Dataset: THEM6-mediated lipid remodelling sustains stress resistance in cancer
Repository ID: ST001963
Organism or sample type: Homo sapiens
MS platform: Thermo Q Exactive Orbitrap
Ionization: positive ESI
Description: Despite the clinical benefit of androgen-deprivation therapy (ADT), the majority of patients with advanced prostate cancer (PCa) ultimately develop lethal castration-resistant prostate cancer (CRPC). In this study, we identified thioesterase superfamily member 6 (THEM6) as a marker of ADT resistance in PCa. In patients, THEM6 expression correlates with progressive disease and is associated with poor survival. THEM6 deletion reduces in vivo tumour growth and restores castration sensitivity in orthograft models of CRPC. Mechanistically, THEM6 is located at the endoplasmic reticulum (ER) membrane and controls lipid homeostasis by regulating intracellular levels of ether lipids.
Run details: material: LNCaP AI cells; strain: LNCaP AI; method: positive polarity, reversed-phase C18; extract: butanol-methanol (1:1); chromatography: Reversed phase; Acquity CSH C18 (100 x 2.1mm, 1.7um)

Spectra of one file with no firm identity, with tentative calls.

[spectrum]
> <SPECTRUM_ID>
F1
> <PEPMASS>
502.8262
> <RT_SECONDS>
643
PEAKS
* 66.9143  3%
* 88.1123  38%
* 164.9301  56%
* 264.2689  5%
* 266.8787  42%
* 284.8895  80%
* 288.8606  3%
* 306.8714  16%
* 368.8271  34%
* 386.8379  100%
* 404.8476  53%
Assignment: Reads as inorganic or metal-containing ion. Estimated probability 0.80.

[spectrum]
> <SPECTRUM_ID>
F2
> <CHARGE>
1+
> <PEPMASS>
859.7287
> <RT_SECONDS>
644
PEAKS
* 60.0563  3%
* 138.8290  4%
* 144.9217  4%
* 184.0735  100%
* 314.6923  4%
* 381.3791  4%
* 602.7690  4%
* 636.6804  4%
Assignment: Likely the lipid SM 44:1;O3 (C49H99N2O7P, [M+H]+). Estimated probability 0.80.
Peaks:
184.0735 C5H15NO4P+

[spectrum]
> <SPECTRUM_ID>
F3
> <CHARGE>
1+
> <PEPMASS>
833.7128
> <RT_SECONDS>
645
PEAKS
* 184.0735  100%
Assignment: Best ion formula, uncertain: C47H98N2O7P+. Estimated probability 0.81.
Peaks:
184.0735 C5H15NO4P+

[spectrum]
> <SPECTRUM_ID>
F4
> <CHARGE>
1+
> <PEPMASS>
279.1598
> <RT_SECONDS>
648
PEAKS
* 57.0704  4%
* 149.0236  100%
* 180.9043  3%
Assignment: [M+H]+ of C16H22O4; best candidate, uncertain: MEHP, CCCCC(CC)COC(=O)c1ccccc1C(=O)O. Class: Benzene and substituted derivatives. Estimated probability 0.65.
Peaks:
149.0236 C8H5O3+ (loss of C8H18O)
Candidates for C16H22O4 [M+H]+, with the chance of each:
MEHP, CCCCC(CC)COC(=O)c1ccccc1C(=O)O, p=0.65
Octyl hydrogen phthalate, CCCCCCCCOC(=O)c1ccccc1C(=O)O, p=0.04
none of these, p=0.31

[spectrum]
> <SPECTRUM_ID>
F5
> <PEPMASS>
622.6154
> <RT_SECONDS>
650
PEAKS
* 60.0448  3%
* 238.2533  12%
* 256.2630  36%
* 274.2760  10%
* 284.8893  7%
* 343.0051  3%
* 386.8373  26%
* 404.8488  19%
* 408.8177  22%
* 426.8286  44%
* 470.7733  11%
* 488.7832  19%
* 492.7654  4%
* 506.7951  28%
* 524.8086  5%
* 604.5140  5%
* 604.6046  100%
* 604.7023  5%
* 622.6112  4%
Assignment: A weak lead: Cer 40:1;O2, C40H79NO3, [M+H]+. Some main peaks are unassigned, so the spectrum may be mixed.

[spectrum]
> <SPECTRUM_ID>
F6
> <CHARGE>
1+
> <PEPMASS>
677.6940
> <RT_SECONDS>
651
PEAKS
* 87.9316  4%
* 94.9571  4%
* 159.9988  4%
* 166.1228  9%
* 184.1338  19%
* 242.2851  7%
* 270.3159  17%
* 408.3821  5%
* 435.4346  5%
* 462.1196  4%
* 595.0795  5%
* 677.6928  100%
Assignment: By mass alone: 166.1228 C10H16NO+. Candidate ion formulas, none certain: C44H89N2O2+ (score 0.31, explains 49%).

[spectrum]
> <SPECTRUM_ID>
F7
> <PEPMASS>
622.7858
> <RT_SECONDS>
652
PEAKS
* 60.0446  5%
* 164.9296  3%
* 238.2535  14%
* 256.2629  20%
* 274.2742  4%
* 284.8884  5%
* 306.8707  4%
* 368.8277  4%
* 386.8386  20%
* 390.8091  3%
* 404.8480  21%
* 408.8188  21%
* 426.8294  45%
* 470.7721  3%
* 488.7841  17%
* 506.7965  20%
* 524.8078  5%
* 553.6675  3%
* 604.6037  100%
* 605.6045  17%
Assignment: Reads as inorganic or metal-containing ion. Estimated probability 0.80.

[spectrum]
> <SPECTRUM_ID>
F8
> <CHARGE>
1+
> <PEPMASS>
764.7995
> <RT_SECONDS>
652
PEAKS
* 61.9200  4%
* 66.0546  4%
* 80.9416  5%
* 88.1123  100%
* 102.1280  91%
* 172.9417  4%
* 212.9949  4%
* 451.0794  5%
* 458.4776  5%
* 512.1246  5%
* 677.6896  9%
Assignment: By mass alone: 102.1280 C6H16N+, 88.1123 C5H14N+.

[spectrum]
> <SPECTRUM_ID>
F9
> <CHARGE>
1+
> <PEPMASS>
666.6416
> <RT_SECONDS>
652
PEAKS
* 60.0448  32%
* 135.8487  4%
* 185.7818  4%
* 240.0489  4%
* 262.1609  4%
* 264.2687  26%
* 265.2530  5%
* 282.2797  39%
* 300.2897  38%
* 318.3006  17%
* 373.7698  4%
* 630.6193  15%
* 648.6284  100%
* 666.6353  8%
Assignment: A weak lead: Cer 42:1;O3, C42H83NO4, [M+H]+. Estimated probability 0.56.
Peaks:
60.0448 C2H6NO+
264.2687 C18H34N+
265.2530 C18H33O+
282.2797 C18H36NO+
300.2897 C18H38NO2+
318.3006 C18H40NO3+
630.6193 C42H80NO2+ (loss of 2 H2O)
648.6284 C42H82NO3+ (loss of H2O)
666.6353 C42H84NO4+ (precursor)

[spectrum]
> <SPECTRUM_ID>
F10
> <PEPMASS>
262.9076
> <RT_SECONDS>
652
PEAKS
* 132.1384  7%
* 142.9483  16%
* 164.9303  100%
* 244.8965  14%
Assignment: Reads as inorganic or metal-containing ion. Estimated probability 0.80.

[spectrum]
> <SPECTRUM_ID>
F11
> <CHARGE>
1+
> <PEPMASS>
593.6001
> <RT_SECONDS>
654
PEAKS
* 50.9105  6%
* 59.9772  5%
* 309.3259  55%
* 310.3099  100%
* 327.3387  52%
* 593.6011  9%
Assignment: Likely CCCCCCCCCCCCCCCCCC(=O)NCCNC(=O)CCCCCCCCCCCCCCCCC or a close isomer (C38H76N2O2, [M+H]+). Class: Fatty Acyls. Estimated probability 0.74.
Peaks:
309.3259 C20H41N2+
310.3099 C20H40NO+
327.3387 C20H43N2O+
593.6011 C38H77N2O2+ (precursor)
Candidates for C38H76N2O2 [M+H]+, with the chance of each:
CCCCCCCCCCCCCCCCCC(=O)NCCNC(=O)CCCCCCCCCCCCCCCCC, p=0.74
none of these, p=0.26

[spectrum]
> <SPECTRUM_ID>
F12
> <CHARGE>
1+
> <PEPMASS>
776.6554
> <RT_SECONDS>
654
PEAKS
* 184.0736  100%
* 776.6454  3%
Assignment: C44H91NO7P+; most likely C44H90NO7P as [M+H]+. No structure assigned. Class: Glycerophospholipids. A better scan would help confirm this. Estimated probability 0.83.
Peaks:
184.0736 C5H15NO4P+
776.6454 C44H91NO7P+ (precursor)

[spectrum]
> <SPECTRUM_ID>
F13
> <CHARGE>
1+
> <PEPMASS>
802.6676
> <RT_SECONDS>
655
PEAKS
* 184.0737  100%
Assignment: Likely the lipid PC O-38:1 (C46H92NO7P, [M+H]+). Estimated probability 0.89.
Peaks:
184.0737 C5H15NO4P+

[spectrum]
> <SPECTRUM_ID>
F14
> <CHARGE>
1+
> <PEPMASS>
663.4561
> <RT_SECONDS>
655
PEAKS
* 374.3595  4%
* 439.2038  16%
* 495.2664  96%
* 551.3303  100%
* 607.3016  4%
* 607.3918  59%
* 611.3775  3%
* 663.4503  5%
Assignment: Likely Tris(2,4-di-tert-butylphenyl)phosphate, CC(C)(C)c1ccc(OP(=O)(Oc2ccc(C(C)(C)C)cc2C(C)(C)C)Oc2ccc(C(C)(C)C)cc2C(C)(C)C)c(C(C)(C)C)c1 (C42H63O4P, [M+H]+). Class: Organic phosphoric acids and derivatives. Estimated probability 0.79.
Peaks:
439.2038 C26H32O4P+
495.2664 C30H40O4P+ (loss of C12H24)
551.3303 C34H48O4P+ (loss of C8H16)
607.3918 C38H56O4P+ (loss of C4H8)
663.4503 C42H64O4P+ (precursor)
Candidates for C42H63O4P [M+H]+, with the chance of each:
Tris(2,4-di-tert-butylphenyl)phosphate, CC(C)(C)c1ccc(OP(=O)(Oc2ccc(C(C)(C)C)cc2C(C)(C)C)Oc2ccc(C(C)(C)C)cc2C(C)(C)C)c(C(C)(C)C)c1, p=0.79
tris(3,5-ditert-butylphenyl) phosphate, CC(C)(C)c1cc(OP(=O)(Oc2cc(C(C)(C)C)cc(C(C)(C)C)c2)Oc2cc(C(C)(C)C)cc(C(C)(C)C)c2)cc(C(C)(C)C)c1, p=0.04
none of these, p=0.17

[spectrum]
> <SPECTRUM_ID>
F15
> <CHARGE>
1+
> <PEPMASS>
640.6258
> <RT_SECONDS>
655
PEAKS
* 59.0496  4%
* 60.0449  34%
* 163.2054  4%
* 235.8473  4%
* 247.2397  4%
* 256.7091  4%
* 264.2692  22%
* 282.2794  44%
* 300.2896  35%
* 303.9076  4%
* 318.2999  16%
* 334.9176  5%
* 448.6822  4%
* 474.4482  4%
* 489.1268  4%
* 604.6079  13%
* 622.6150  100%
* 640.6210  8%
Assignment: Likely the lipid Cer 40:0;O3 (C40H81NO4, [M+H]+). Estimated probability 0.81.
Peaks:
59.0496 C3H7O+
60.0449 C2H6NO+
264.2692 C18H34N+
282.2794 C18H36NO+
300.2896 C18H38NO2+
318.2999 C18H40NO3+
622.6150 C40H80NO3+ (loss of H2O)
640.6210 C40H82NO4+ (precursor)

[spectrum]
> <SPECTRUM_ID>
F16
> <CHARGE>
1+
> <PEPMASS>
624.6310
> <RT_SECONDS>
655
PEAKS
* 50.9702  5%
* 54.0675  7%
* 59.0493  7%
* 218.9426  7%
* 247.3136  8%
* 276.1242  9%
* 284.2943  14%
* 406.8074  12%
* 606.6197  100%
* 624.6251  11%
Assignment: C40H82NO3+; most likely C40H81NO3 as [M+H]+. No structure assigned. Class: Sphingolipids. Estimated probability 0.80.
Peaks:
59.0493 C3H7O+
284.2943 C18H38NO+
606.6197 C40H80NO2+ (loss of H2O)
624.6251 C40H82NO3+ (precursor)

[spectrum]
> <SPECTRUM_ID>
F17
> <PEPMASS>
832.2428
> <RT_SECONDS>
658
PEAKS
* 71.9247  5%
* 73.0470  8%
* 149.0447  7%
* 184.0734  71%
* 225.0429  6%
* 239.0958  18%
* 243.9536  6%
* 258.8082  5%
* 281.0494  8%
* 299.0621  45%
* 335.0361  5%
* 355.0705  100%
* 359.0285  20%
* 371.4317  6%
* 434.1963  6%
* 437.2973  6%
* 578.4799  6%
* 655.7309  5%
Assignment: Reads as siloxane background ion. Estimated probability 0.95.

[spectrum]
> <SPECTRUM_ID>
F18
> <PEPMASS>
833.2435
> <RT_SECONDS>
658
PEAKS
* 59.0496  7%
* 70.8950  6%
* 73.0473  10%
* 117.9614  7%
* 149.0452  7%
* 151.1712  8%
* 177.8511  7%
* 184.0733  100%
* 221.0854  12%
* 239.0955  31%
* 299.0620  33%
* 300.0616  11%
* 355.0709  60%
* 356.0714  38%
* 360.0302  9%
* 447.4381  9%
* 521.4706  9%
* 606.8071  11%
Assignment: Reads as siloxane background ion. Estimated probability 0.95.

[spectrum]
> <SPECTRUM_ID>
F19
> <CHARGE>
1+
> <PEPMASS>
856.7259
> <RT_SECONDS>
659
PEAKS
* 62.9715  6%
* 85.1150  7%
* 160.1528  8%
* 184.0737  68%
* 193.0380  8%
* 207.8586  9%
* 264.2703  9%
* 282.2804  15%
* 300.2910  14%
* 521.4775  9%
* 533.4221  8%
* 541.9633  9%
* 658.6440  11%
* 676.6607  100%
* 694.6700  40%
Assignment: Neutral losses: C6H10O5 to 694.6700, C6H12O6 to 676.6607.
